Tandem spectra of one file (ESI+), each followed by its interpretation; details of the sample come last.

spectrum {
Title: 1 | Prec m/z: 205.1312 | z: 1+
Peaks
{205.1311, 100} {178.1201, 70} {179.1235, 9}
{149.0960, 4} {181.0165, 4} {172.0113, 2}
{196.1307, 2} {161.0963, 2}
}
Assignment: Ion formula probably C10H18N2NaO+. Confidence 0.85. Observed at 2.9 min.
Peaks:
- 149.0960 C10H13O+
- 178.1201 C9H17NNaO+
- 205.1311 C10H18N2NaO+ (precursor)

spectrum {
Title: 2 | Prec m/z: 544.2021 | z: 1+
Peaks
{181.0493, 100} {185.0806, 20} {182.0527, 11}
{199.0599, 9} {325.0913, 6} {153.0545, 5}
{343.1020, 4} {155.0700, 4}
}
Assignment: Tentatively COc1cc(C(=O)OCC2OC(Oc3cc(OC)c(OC)c(OC)c3)C(O)C(O)C2O)cc(OC)c1O or a related isomer (C24H30O13, [M+NH4]+). Likely class: Tannins. Confidence 0.53. Observed at 2.9 min.
Candidates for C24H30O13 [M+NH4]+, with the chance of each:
- COc1cc(C(=O)OCC2OC(Oc3cc(OC)c(OC)c(OC)c3)C(O)C(O)C2O)cc(OC)c1O, p=0.38
- none of these, p=0.62
Peaks:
- 153.0545 C8H9O3+
- 155.0700 C8H11O3+
- 181.0493 C9H9O4+
- 185.0806 C9H13O4+
- 199.0599 C9H11O5+
- 325.0913 C15H17O8+
- 343.1020 C15H19O9+

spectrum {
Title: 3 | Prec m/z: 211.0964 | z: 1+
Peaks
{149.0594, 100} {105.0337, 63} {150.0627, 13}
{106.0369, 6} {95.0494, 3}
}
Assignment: Likely 2-(2-Hydroxyethoxy)ethyl benzoate, O=C(OCCOCCO)c1ccccc1 (C11H14O4, [M+H]+). Likely class: Benzene and substituted derivatives. Confidence 0.76. Observed at 2.9 min.
Candidates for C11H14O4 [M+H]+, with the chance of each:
- 2-(2-Hydroxyethoxy)ethyl benzoate, O=C(OCCOCCO)c1ccccc1, p=0.76
- none of these, p=0.24
Peaks:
- 105.0337 C7H5O+ benzoyl
- 149.0594 C9H9O2+ (piece *CCOC(=O)c1ccccc1)

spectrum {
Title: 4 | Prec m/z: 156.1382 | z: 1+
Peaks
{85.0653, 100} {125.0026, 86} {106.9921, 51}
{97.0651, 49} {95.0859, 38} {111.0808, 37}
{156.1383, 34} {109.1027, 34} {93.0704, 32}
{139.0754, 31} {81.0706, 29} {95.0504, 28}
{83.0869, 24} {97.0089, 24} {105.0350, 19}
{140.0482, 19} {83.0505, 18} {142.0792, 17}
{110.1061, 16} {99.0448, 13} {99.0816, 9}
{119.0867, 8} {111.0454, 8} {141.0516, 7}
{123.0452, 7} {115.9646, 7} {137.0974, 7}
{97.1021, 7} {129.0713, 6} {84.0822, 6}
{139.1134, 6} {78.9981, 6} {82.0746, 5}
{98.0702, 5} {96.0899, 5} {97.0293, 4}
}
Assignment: Ion formula C9H18NO+; adduct and structure open. Observed at 2.9 min.

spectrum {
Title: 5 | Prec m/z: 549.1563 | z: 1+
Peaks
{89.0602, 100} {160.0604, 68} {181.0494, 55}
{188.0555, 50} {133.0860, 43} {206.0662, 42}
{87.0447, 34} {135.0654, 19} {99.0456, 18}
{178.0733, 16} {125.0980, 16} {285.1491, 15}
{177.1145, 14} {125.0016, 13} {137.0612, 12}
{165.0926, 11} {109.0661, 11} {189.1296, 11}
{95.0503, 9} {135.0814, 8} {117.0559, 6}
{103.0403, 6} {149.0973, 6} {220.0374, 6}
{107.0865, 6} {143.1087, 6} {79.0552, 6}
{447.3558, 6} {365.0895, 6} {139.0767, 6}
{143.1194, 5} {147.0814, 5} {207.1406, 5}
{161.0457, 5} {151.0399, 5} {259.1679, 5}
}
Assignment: Ion formula C24H30NaO13+; adduct and structure open. A better scan would help confirm this. Observed at 3.0 min.

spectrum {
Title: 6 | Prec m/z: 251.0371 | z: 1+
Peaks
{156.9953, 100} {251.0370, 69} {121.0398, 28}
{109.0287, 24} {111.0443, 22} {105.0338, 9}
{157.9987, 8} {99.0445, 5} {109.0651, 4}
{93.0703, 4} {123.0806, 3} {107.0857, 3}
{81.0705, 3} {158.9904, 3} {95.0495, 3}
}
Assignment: [M+H]+ of C12H10O4S; probably Bisphenol S, O=S(=O)(c1ccc(O)cc1)c1ccc(O)cc1 or a near isomer. Confidence 0.80. Observed at 3.0 min.
Candidates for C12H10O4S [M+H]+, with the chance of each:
- Bisphenol S, O=S(=O)(c1ccc(O)cc1)c1ccc(O)cc1, p=0.50
- none of these, p=0.50
Peaks:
- 99.0445 C5H7O2+
- 105.0338 C7H5O+
- 109.0287 C6H5O2+
- 111.0443 C6H7O2+
- 156.9953 C6H5O3S+
- 251.0370 C12H11O4S+ (precursor)

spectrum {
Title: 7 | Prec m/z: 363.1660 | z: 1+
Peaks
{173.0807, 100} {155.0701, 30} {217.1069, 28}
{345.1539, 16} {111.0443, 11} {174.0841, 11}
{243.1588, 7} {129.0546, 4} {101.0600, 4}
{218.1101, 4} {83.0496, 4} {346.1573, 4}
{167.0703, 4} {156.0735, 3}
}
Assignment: [M+H]+ of C16H26O9; best candidate, uncertain: O=C(O)CCCCC(=O)OCCOCCOC(=O)CCCCC(=O)O. Likely class: Carboxylic acids and derivatives. Confidence 0.56. Observed at 3.0 min.
Candidates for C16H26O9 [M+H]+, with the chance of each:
- O=C(O)CCCCC(=O)OCCOCCOC(=O)CCCCC(=O)O, p=0.56
- none of these, p=0.44
Peaks:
- 101.0600 C5H9O2+
- 111.0443 C6H7O2+
- 129.0546 C6H9O3+
- 155.0701 C8H11O3+
- 173.0807 C8H13O4+
- 217.1069 C10H17O5+
- 243.1588 C13H23O4+
- 345.1539 C16H25O8+

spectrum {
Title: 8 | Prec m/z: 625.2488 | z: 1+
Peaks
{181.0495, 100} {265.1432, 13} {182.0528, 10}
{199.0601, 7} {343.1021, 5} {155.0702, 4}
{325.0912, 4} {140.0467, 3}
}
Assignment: Tentatively COc1cc(C(=O)OCC2OC(OC3CC4(C)COC(C)(C3)C4(O)C=CC(C)=CC(=O)O)C(O)C(O)C2O)cc(OC)c1O or a related isomer (C30H40O14, [M+H]+). Confidence 0.64. Observed at 3.0 min.
Candidates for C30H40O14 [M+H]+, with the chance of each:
- COc1cc(C(=O)OCC2OC(OC3CC4(C)COC(C)(C3)C4(O)C=CC(C)=CC(=O)O)C(O)C(O)C2O)cc(OC)c1O, p=0.64
- none of these, p=0.36
Peaks:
- 155.0702 C8H11O3+
- 181.0495 C9H9O4+
- 199.0601 C9H11O5+
- 265.1432 C15H21O4+
- 325.0912 C15H17O8+
- 343.1021 C15H19O9+

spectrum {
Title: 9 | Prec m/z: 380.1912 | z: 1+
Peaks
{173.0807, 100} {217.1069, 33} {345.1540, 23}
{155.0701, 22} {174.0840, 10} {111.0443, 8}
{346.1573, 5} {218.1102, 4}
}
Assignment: Likely O=C(O)CCCCC(=O)OCCOCCOC(=O)CCCCC(=O)O (C16H26O9, [M+NH4]+). Likely class: Carboxylic acids and derivatives. Confidence 0.79. Observed at 3.0 min.
Candidates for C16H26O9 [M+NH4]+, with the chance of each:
- O=C(O)CCCCC(=O)OCCOCCOC(=O)CCCCC(=O)O, p=0.79
- none of these, p=0.21
Peaks:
- 111.0443 C6H7O2+
- 155.0701 C8H11O3+
- 173.0807 C8H13O4+ (piece *CCOC(=O)CCCCC(=O)O)
- 217.1069 C10H17O5+ (piece *CCOCCOC(=O)CCCCC(=O)O)
- 345.1540 C16H25O8+

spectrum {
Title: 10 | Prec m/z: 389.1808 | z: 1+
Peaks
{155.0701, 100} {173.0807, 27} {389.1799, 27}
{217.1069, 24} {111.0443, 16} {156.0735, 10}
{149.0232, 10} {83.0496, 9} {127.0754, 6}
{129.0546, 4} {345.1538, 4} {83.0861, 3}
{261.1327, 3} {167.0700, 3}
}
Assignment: [M+H]+ of C18H28O9; best candidate, uncertain: 1,4,7,14,17-pentaoxacyclotricosane-8,13,18,23-tetrone, O=C1CCCCC(=O)OCCOC(=O)CCCCC(=O)OCCOCCO1. Confidence 0.65. Observed at 3.0 min.
Candidates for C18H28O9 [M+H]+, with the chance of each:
- 1,4,7,14,17-pentaoxacyclotricosane-8,13,18,23-tetrone, O=C1CCCCC(=O)OCCOC(=O)CCCCC(=O)OCCOCCO1, p=0.65
- none of these, p=0.35
Peaks:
- 83.0496 C5H7O+
- 111.0443 C6H7O2+
- 127.0754 C7H11O2+
- 129.0546 C6H9O3+
- 149.0232 C8H5O3+
- 155.0701 C8H11O3+
- 173.0807 C8H13O4+
- 217.1069 C10H17O5+
- 345.1538 C16H25O8+
- 389.1799 C18H29O9+ (precursor)

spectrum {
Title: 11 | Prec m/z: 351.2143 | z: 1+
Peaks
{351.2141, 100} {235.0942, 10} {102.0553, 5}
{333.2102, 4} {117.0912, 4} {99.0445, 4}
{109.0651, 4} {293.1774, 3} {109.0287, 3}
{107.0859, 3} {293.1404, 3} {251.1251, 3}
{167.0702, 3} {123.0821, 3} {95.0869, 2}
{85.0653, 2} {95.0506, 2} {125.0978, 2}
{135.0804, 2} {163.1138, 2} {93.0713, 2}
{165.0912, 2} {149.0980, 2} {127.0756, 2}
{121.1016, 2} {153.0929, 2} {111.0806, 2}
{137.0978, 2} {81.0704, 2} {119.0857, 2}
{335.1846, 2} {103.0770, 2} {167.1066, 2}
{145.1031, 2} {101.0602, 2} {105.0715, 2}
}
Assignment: Ion formula probably C18H32NaO5+. Confidence 0.61. Observed at 3.0 min.
Peaks:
- 81.0704 C6H9+
- 85.0653 C5H9O+
- 99.0445 C5H7O2+
- 101.0602 C5H9O2+
- 107.0859 C8H11+
- 109.0287 C6H5O2+
- 109.0651 C7H9O+
- 111.0806 C7H11O+
- 117.0912 C6H13O2+
- 119.0857 C9H11+
- 121.1016 C9H13+
- 127.0756 C7H11O2+
- 135.0804 C9H11O+
- 165.0912 C10H13O2+
- 167.0702 C9H11O3+
- 167.1066 C10H15O2+
- 235.0942 C11H16NaO4+
- 251.1251 C12H20NaO4+
- 335.1846 C17H28NaO5+
- 351.2141 C18H32NaO5+ (precursor)

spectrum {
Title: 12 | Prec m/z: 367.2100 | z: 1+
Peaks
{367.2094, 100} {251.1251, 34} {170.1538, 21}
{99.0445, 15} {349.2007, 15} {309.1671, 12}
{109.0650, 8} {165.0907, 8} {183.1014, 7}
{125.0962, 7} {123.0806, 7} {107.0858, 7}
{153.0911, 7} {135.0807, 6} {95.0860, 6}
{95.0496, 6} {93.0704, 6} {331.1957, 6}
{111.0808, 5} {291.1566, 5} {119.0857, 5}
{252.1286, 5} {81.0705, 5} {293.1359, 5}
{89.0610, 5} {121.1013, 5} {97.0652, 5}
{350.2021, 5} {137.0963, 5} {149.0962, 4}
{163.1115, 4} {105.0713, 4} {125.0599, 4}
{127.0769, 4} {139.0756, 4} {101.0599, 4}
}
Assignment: Likely magnesium adduct ion: MgC16H36O5Cl+. Confidence 0.67. Observed at 3.1 min.

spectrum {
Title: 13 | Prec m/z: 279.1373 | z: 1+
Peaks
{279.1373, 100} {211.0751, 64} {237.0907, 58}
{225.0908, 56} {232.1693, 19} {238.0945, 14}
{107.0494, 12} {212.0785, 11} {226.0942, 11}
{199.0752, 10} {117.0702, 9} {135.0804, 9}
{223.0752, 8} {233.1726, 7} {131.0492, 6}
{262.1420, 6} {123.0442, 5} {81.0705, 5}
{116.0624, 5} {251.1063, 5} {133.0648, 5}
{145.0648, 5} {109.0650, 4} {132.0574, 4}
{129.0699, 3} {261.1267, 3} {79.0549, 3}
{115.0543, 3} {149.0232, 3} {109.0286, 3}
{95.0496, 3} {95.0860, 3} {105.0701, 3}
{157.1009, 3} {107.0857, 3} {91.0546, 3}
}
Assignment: Tentatively Oc1ccc2cc1Oc1ccc(cc1)CCC=CC=CC2 or a related isomer (C19H18O2, [M+H]+). Confidence 0.51. Observed at 3.1 min.
Candidates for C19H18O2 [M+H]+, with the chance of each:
- Oc1ccc2cc1Oc1ccc(cc1)CCC=CC=CC2, p=0.38
- Oc1ccc2cc1-c1cc(ccc1O)CCC=CC=CC2, p=0.03
- none of these, p=0.59
Peaks:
- 79.0549 C6H7+
- 81.0705 C6H9+
- 91.0546 C7H7+
- 95.0496 C6H7O+
- 95.0860 C7H11+
- 105.0701 C8H9+
- 107.0494 C7H7O+
- 107.0857 C8H11+
- 109.0286 C6H5O2+
- 109.0650 C7H9O+
- 115.0543 C9H7+
- 117.0702 C9H9+
- 123.0442 C7H7O2+
- 129.0699 C10H9+
- 131.0492 C9H7O+
- 133.0648 C9H9O+
- 135.0804 C9H11O+
- 145.0648 C10H9O+
- 157.1009 C12H13+
- 199.0752 C13H11O2+
- 211.0751 C14H11O2+
- 223.0752 C15H11O2+
- 225.0908 C15H13O2+
- 237.0907 C16H13O2+
- 251.1063 C17H15O2+
- 261.1267 C19H17O+
- 279.1373 C19H19O2+ (precursor)

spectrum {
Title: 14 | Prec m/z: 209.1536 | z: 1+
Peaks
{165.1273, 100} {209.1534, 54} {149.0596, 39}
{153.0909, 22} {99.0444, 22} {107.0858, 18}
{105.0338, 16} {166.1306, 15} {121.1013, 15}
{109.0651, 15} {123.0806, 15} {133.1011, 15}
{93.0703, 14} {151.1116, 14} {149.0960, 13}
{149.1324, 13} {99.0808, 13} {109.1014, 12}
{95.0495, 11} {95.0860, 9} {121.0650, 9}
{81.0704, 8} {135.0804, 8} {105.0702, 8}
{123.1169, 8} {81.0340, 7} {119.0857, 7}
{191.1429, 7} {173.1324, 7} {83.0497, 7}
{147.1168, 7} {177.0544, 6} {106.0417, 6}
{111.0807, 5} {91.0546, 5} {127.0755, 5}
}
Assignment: Likely formula C13H20O2 ([M+H]+, ion C13H21O2+). Confidence 0.78. Observed at 3.2 min.
Peaks:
- 81.0340 C5H5O+
- 81.0704 C6H9+
- 83.0497 C5H7O+
- 91.0546 C7H7+
- 93.0703 C7H9+
- 95.0495 C6H7O+
- 95.0860 C7H11+
- 99.0444 C5H7O2+
- 99.0808 C6H11O+
- 105.0338 C7H5O+
- 105.0702 C8H9+
- 107.0858 C8H11+
- 109.0651 C7H9O+
- 109.1014 C8H13+
- 111.0807 C7H11O+
- 119.0857 C9H11+
- 121.0650 C8H9O+
- 121.1013 C9H13+
- 123.0806 C8H11O+
- 123.1169 C9H15+
- 127.0755 C7H11O2+
- 135.0804 C9H11O+
- 147.1168 C11H15+
- 149.0960 C10H13O+
- 149.1324 C11H17+
- 151.1116 C10H15O+
- 153.0909 C9H13O2+
- 165.1273 C11H17O+
- 173.1324 C13H17+
- 191.1429 C13H19O+
- 209.1534 C13H21O2+ (precursor)

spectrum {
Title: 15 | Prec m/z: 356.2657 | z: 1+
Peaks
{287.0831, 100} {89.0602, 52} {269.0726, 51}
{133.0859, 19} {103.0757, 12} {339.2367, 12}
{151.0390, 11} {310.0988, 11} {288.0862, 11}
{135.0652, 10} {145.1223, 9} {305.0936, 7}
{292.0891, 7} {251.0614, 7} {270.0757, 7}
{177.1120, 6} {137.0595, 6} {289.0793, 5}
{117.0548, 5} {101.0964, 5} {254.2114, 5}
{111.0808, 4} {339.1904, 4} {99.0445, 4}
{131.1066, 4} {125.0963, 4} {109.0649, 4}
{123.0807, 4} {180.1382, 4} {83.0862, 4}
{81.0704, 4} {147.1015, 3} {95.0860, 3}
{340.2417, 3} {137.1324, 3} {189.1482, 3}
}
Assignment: Ion formula probably C16H38NO7+. Much of the strong signal is not assigned to this ion. Observed at 3.2 min.

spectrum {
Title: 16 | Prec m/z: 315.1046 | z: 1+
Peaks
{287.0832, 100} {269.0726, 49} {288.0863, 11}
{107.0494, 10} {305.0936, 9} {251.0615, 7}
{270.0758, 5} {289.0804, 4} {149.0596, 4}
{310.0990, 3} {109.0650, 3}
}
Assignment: Likely metal adduct ion. Confidence 0.50. Observed at 3.2 min.

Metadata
Source given for the study: environmental samples
MS platform: Q Exactive
Preparation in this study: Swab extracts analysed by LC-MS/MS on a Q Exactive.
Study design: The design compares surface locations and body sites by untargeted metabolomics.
Area: driver
Material: car surface swab
Dataset: MS Human habitat Group 3
